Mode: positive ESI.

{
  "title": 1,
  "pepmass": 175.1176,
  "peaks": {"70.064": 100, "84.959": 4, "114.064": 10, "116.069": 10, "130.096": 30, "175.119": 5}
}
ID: Tentatively Arginine, NC(N)=NCCCC(N)C(=O)O or a related isomer (C6H14N4O2, [M+H]+). Class: Carboxylic acids and derivatives. RT = 14 s.
Peak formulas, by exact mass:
  m/z 70.064 C4H8N+
  m/z 114.064 C4H8N3O+
  m/z 116.069 C5H10NO2+
  m/z 130.096 C5H12N3O+
  m/z 175.119 C6H15N4O2+ (precursor)
Ranked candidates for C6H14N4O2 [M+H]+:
  Arginine, NC(N)=NCCCC(N)C(=O)O (0.48)
  2-amino-4-[carbamimidoyl(methyl)amino]butanoic acid, CN(CCC(N)C(=O)O)C(=N)N (0.04)
  not listed (0.48)

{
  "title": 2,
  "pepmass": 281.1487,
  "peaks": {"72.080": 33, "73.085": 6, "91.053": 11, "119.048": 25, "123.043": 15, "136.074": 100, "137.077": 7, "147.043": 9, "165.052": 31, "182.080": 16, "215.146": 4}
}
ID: Ion C14H21N2O4+, likely [M+H]+ of C14H20N2O4; structure open. Class: Carboxylic acids and derivatives. RT = 39 s.
Peak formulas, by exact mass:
  m/z 72.080 C4H10N+
  m/z 91.053 C7H7+
  m/z 119.048 C8H7O+
  m/z 123.043 C7H7O2+
  m/z 136.074 C8H10NO+
  m/z 147.043 C9H7O2+
  m/z 165.052 C9H9O3+
  m/z 182.080 C9H12NO3+
Ranked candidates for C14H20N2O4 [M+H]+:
  Val-Tyr, CC(C)C(N)C(=O)NC(Cc1ccc(O)cc1)C(=O)O (0.30)
  CCCC(N)C(=O)NC(Cc1ccc(O)cc1)C(=O)O (0.04)
  not listed (0.66)

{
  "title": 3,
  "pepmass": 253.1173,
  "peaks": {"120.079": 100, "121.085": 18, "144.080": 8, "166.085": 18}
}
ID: Tentatively Ser-phe, NC(CO)C(=O)NC(Cc1ccccc1)C(=O)O or a related isomer (C12H16N2O4, [M+H]+). Class: Carboxylic acids and derivatives. RT = 54 s.
Peak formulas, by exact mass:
  m/z 120.079 C8H10N+
  m/z 144.080 C10H10N+
  m/z 166.085 C9H12NO2+
Ranked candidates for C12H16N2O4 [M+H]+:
  Ser-phe, NC(CO)C(=O)NC(Cc1ccccc1)C(=O)O (0.68)
  not listed (0.32)

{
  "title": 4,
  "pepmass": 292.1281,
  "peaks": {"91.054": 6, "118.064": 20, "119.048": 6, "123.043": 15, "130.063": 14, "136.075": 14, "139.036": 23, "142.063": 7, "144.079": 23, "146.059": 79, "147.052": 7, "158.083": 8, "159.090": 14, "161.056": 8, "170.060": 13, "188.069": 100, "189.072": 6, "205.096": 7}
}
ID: Tentatively NC(CO)C(=O)NC(Cc1c[nH]c2ccccc12)C(=O)O or a related isomer (C14H17N3O4, [M+H]+). Class: Carboxylic acids and derivatives. RT = 95 s.
Peak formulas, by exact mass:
  m/z 91.054 C7H7+
  m/z 118.064 C8H8N+
  m/z 119.048 C8H7O+
  m/z 123.043 C7H7O2+
  m/z 130.063 C9H8N+
  m/z 136.075 C8H10NO+
  m/z 142.063 C10H8N+
  m/z 144.079 C10H10N+
  m/z 146.059 C9H8NO+
  m/z 159.090 C10H11N2+
  m/z 170.060 C11H8NO+
  m/z 188.069 C11H10NO2+
  m/z 205.096 C11H13N2O2+
Ranked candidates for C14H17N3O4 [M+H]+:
  NC(CO)C(=O)NC(Cc1c[nH]c2ccccc12)C(=O)O (0.65)
  not listed (0.35)

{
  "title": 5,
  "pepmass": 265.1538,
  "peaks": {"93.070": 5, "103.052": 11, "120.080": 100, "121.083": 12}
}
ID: Tentatively Phenylalanylvaline, CC(C)C(NC(=O)C(N)Cc1ccccc1)C(=O)O or a related isomer (C14H20N2O3, [M+H]+). Class: Carboxylic acids and derivatives. RT = 104 s.
Peak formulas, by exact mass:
  m/z 93.070 C7H9+
  m/z 103.052 C8H7+
  m/z 120.080 C8H10N+
Ranked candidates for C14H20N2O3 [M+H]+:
  Phenylalanylvaline, CC(C)C(NC(=O)C(N)Cc1ccccc1)C(=O)O (0.67)
  not listed (0.33)

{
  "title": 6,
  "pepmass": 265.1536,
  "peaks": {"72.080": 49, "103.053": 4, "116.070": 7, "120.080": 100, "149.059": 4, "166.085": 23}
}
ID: Ion C14H21N2O3+, likely [M+H]+ of C14H20N2O3; structure open. Class: Carboxylic acids and derivatives. RT = 135 s.
Peak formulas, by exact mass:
  m/z 72.080 C4H10N+
  m/z 103.053 C8H7+
  m/z 116.070 C5H10NO2+
  m/z 120.080 C8H10N+
  m/z 149.059 C9H9O2+
  m/z 166.085 C9H12NO2+
Ranked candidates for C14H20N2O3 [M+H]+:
  Valylphenylalanine, CC(C)C(N)C(=O)NC(Cc1ccccc1)C(=O)O (0.10)
  not listed (0.90)

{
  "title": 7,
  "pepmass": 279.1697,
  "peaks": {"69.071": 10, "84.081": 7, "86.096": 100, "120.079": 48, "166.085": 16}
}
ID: [M+H]+ of C15H22N2O3; probably H-Ile-Phe, CCC(C)C(N)C(=O)NC(Cc1ccccc1)C(=O)O or a near isomer. Class: Carboxylic acids and derivatives. RT = 174 s.
Peak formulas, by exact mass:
  m/z 69.071 C5H9+
  m/z 84.081 C5H10N+
  m/z 86.096 C5H12N+
  m/z 120.079 C8H10N+
  m/z 166.085 C9H12NO2+
Ranked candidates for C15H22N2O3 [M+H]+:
  H-Ile-Phe, CCC(C)C(N)C(=O)NC(Cc1ccccc1)C(=O)O (0.35)
  H-Leu-Phe-OH, CC(C)CC(N)C(=O)NC(Cc1ccccc1)C(=O)O (0.22)
  not listed (0.43)

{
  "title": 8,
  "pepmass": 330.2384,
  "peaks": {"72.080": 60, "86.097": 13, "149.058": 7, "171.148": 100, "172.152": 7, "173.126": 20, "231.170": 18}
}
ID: Ion C16H32N3O4+, likely [M+H]+ of C16H31N3O4; structure open. RT = 174 s.
Peak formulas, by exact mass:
  m/z 72.080 C4H10N+
  m/z 86.097 C5H12N+
  m/z 149.058 C9H9O2+
  m/z 171.148 C9H19N2O+
  m/z 173.126 C8H17N2O2+
  m/z 231.170 C11H23N2O3+
Ranked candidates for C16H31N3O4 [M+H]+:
  Val-Val-Leu, CC(C)CC(NC(=O)C(NC(=O)C(N)C(C)C)C(C)C)C(=O)O (0.29)
  Val-Val-Ile, CCC(C)C(NC(=O)C(NC(=O)C(N)C(C)C)C(C)C)C(=O)O (0.18)
  not listed (0.53)

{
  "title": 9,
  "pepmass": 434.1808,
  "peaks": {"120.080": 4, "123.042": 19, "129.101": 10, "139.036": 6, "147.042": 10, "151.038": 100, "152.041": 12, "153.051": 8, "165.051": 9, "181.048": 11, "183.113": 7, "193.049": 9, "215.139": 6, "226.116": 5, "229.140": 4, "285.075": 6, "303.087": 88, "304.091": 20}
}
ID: Ion formula probably C22H28NO8+. RT = 176 s.
Peak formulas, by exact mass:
  m/z 120.080 C8H10N+
  m/z 123.042 C7H7O2+
  m/z 139.036 C7H7O3+
  m/z 147.042 C9H7O2+
  m/z 151.038 C8H7O3+
  m/z 181.048 C9H9O4+
  m/z 183.113 C14H15+
  m/z 193.049 C10H9O4+
  m/z 215.139 C15H19O+
  m/z 229.140 C12H21O4+
  m/z 285.075 C16H13O5+

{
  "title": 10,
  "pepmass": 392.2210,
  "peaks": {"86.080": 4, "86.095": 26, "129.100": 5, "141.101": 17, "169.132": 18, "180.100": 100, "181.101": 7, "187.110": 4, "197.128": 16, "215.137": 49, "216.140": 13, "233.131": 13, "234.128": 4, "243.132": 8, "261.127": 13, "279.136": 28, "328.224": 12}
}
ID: By mass alone: 86.095 C5H12N+. Possible markers: 86.095 (leucine or isoleucine immonium). Formula candidates: C17H34N3O5S+, score 0.12. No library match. RT = 186 s

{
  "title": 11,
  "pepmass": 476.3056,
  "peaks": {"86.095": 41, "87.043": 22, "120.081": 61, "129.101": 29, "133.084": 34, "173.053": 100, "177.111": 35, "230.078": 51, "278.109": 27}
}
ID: Ion formula probably C20H46NO11+. A better scan would help confirm this. RT = 188 s

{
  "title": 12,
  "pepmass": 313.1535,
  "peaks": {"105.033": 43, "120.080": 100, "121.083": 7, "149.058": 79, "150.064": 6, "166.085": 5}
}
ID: Tentatively Phe-Phe, NC(Cc1ccccc1)C(=O)NC(Cc1ccccc1)C(=O)O or a related isomer (C18H20N2O3, [M+H]+). Class: Carboxylic acids and derivatives. RT = 192 s.
Peak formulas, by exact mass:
  m/z 105.033 C7H5O+
  m/z 120.080 C8H10N+
  m/z 149.058 C9H9O2+
  m/z 166.085 C9H12NO2+
Ranked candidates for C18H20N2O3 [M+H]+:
  Phe-Phe, NC(Cc1ccccc1)C(=O)NC(Cc1ccccc1)C(=O)O (0.64)
  NC(Cc1ccccc1)C(=O)NCCOC(=O)c1ccccc1 (in silico) (0.04)
  not listed (0.32)

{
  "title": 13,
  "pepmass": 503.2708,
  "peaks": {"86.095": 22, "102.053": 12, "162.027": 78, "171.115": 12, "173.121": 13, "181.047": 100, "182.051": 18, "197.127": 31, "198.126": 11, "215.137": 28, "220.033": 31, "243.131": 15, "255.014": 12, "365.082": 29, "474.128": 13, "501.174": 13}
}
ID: Ion C22H39N4O9+, likely [M+H]+ of C22H38N4O9; structure open. A better scan would help confirm this. RT = 197 s.
Peak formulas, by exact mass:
  m/z 86.095 C5H12N+
  m/z 162.027 C7H4N3O2+
  m/z 171.115 C13H15+
  m/z 181.047 C9H9O4+
  m/z 197.127 C10H17N2O2+
  m/z 198.126 C14H16N+
  m/z 215.137 C10H19N2O3+
  m/z 220.033 C9H6N3O4+
  m/z 243.131 C11H19N2O4+
Ranked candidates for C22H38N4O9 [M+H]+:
  CC(C)CC(N)C(=O)NC(CCC(=O)O)C(=O)NC(CCC(=O)O)C(=O)NC(CC(C)C)C(=O)O (0.13)
  not listed (0.87)

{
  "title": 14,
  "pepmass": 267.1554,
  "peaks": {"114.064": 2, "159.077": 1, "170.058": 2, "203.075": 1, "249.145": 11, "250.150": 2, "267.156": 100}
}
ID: Tentatively Brassylic acid, O=C(O)CCCCCCCCCCCC(=O)O or a related isomer (C13H24O4, [M+Na]+). RT = 205 s.
Peak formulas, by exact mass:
  m/z 249.145 C13H22NaO3+
  m/z 267.156 C13H24NaO4+ (precursor)
Ranked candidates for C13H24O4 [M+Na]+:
  Brassylic acid, O=C(O)CCCCCCCCCCCC(=O)O (0.38)
  7-Megastigmene-3,5,6,9-tetraol, CC(O)C=CC1(O)C(C)(C)CC(O)CC1(C)O (0.03)
  not listed (0.59)

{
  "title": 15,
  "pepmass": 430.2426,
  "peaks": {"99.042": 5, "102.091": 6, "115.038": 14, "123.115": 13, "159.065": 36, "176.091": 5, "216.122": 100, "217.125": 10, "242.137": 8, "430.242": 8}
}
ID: [M+H]+ of C21H35NO8, probably COC(=O)CCC(=O)OCCN1C(C)(C)CC(OC(=O)CCC(=O)OC)CC1(C)C. Class: Carboxylic acids and derivatives. RT = 205 s.
Peak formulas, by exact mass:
  m/z 99.042 C5H7O2+
  m/z 102.091 C5H12NO+
  m/z 115.038 C5H7O3+ from *C(=O)CCC(=O)OC
  m/z 123.115 C9H15+
  m/z 159.065 C7H11O4+ from *CCOC(=O)CCC(=O)OC
  m/z 176.091 C7H14NO4+
  m/z 216.122 C10H18NO4+
  m/z 242.137 C12H20NO4+
  m/z 430.242 C21H36NO8+ (precursor)
Ranked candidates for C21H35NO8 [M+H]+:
  COC(=O)CCC(=O)OCCN1C(C)(C)CC(OC(=O)CCC(=O)OC)CC1(C)C (0.78)
  not listed (0.22)

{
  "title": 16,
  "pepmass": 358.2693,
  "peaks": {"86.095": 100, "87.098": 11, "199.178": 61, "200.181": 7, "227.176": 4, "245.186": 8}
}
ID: Ion C18H36N3O4+, likely [M+H]+ of C18H35N3O4; structure open. RT = 210 s.
Peak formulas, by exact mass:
  m/z 86.095 C5H12N+
  m/z 199.178 C11H23N2O+
Ranked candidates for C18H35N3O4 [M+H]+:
  Leu-leu-leu, CC(C)CC(N)C(=O)NC(CC(C)C)C(=O)NC(CC(C)C)C(=O)O (0.15)
  Ile-Ile-Ile, CCC(C)C(N)C(=O)NC(C(=O)NC(C(=O)O)C(C)CC)C(C)CC (0.04)
  not listed (0.81)

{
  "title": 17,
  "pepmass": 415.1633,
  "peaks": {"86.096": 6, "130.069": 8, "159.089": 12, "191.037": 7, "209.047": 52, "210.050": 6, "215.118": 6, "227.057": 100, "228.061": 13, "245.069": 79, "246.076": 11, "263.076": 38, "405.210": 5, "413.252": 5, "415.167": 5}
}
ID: Likely metal adduct ion. A better scan would help confirm this. RT = 213 s

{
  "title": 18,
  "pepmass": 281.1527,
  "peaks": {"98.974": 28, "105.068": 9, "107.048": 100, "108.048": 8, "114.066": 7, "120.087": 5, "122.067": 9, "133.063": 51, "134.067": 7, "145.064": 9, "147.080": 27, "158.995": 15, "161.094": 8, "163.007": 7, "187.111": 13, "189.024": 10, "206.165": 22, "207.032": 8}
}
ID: Ion formula probably C19H21O2+. RT = 217 s.
Peak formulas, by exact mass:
  m/z 105.068 C8H9+
  m/z 107.048 C7H7O+
  m/z 133.063 C9H9O+
  m/z 145.064 C10H9O+
  m/z 147.080 C10H11O+
  m/z 161.094 C11H13O+
  m/z 187.111 C13H15O+

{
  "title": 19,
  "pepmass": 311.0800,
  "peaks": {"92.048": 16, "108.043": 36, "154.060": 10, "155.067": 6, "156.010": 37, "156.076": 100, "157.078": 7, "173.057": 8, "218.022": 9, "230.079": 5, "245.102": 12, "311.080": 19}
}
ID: [M+H]+ of C12H14N4O4S, probably Sulfadimethoxine, COc1cc(NS(=O)(=O)c2ccc(N)cc2)nc(OC)n1. Class: Benzene and substituted derivatives. RT = 233 s.
Peak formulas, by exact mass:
  m/z 92.048 C6H6N+ from *c1ccc(N)cc1
  m/z 108.043 C6H6NO+
  m/z 154.060 C6H8N3O2+ from *Nc1cc(OC)nc(OC)n1
  m/z 156.010 C6H6NO2S+ from *S(=O)(=O)c1ccc(N)cc1
  m/z 156.076 C6H10N3O2+ from *Nc1cc(OC)nc(OC)n1
  m/z 218.022 C6H8N3O4S+ from *S(=O)(=O)Nc1cc(OC)nc(OC)n1
  m/z 245.102 C12H13N4O2+
  m/z 311.080 C12H15N4O4S+ (precursor)
Ranked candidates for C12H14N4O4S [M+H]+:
  Sulfadimethoxine, COc1cc(NS(=O)(=O)c2ccc(N)cc2)nc(OC)n1 (0.79)
  sulphamoprine, COc1cc(OC)nc(NS(=O)(=O)c2ccc(N)cc2)n1 (0.09)
  Sulfadoxine, COc1ncnc(NS(=O)(=O)c2ccc(N)cc2)c1OC (0.05)
  not listed (0.07)

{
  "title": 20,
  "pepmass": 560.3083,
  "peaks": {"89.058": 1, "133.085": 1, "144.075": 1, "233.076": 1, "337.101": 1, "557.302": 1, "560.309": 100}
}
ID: Ion formula probably C27H46NO11+. A better scan would help confirm this. RT = 239 s.
Peak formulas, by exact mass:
  m/z 89.058 C4H9O2+
  m/z 133.085 C6H13O3+

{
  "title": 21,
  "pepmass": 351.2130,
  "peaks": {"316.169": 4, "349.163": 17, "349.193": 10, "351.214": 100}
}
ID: Ion formula probably C18H32NaO5+. A better scan would help confirm this. RT = 253 s

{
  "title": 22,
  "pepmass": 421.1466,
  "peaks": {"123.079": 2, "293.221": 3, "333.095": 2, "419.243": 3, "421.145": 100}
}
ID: Ion formula probably C19H26NaO9+. This ion alone may not settle the call. RT = 270 s

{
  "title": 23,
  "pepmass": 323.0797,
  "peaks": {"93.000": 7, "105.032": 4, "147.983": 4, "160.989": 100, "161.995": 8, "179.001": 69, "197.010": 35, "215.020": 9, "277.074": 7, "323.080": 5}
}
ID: Likely metal adduct ion. RT = 277 s

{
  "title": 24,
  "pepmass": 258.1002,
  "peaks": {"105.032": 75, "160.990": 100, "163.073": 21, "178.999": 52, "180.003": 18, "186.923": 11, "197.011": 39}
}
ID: Likely metal adduct ion. RT = 279 s

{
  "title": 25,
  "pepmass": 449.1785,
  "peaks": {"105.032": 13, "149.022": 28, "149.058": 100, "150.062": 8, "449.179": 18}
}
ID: Ion formula probably C21H30NaO9+. A better scan would help confirm this. RT = 308 s.
Peak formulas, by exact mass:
  m/z 149.022 C8H5O3+
  m/z 149.058 C9H9O2+
  m/z 449.179 C21H30NaO9+ (precursor)

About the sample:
Source: Homo sapiens
Mass spectrometer: maXis
This injection: material: vaginal swab; method: C18 RP-UHPLC, positive, Bruker maXis Impact; treatment: before probiotic supplement; clinical group: pregnant
Project: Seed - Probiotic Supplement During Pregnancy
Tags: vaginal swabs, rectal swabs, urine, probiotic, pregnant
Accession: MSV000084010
